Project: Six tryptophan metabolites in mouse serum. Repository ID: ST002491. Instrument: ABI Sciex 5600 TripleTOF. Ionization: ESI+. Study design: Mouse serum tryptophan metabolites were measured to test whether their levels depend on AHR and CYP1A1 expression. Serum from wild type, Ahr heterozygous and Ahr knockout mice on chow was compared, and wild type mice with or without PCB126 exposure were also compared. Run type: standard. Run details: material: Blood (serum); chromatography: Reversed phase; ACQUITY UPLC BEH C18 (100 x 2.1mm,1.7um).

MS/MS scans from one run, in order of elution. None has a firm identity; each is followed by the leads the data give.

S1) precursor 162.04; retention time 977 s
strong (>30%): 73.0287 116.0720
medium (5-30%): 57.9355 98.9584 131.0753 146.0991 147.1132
Not annotated.

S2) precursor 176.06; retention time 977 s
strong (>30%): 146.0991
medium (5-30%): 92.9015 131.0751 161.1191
Reads as inorganic or metal-containing ion. This scan alone may not settle the call.

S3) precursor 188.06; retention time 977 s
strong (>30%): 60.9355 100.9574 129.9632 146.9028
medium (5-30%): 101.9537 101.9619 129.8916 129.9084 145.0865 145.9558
Reads as inorganic or metal-containing ion.

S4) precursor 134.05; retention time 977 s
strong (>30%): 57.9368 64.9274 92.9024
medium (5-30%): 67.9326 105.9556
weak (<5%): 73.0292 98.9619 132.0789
Reads as inorganic or metal-containing ion.

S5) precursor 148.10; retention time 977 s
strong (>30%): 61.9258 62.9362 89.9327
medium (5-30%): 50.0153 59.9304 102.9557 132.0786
Reads as inorganic or metal-containing ion. This scan alone may not settle the call.

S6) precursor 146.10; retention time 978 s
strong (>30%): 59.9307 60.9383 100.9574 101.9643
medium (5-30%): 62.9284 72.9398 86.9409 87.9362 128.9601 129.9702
Reads as inorganic or metal-containing ion.

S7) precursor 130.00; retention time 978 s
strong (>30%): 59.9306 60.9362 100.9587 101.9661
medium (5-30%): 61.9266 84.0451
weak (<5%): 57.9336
Reads as inorganic or metal-containing ion.

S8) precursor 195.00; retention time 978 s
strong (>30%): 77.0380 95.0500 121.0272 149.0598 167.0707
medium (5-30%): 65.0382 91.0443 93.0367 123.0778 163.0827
Not annotated.

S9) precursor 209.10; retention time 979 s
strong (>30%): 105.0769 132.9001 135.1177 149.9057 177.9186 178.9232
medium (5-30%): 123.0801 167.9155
Reads as inorganic or metal-containing ion. This scan alone may not settle the call.

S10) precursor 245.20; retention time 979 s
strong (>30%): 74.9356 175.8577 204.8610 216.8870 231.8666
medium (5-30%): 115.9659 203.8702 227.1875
Reads as inorganic or metal-containing ion. This scan alone may not settle the call.

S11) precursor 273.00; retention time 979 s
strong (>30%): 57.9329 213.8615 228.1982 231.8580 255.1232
Reads as inorganic or metal-containing ion. This scan alone may not settle the call.

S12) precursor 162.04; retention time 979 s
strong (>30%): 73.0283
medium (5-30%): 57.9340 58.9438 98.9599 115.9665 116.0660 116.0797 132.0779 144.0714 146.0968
Not annotated.

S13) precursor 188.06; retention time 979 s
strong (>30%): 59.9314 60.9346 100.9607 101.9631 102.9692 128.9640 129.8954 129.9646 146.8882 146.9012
Reads as inorganic or metal-containing ion. This scan alone may not settle the call.

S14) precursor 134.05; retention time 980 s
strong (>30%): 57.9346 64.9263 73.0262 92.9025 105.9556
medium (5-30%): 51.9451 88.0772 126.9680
Reads as inorganic or metal-containing ion.

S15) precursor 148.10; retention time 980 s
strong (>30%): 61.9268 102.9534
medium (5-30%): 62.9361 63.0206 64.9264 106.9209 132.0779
Reads as inorganic or metal-containing ion.
